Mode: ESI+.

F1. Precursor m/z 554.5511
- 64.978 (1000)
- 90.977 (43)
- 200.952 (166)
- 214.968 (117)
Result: Reads as inorganic or metal-containing ion. RT = 561 s

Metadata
Species named by the depositors: Bacteroidetes
MS platform: Q Exactive
Preparation in this study: Q Exactive LC-MS/MS of sphingolipid standards and a Bacteroides extract at stepped collision energies of 10 to 50.
Genotype: wild type
Method: MS/MS collision energy 40
Dataset: Analysis of sphingolipids produced by commensal Bacteroides
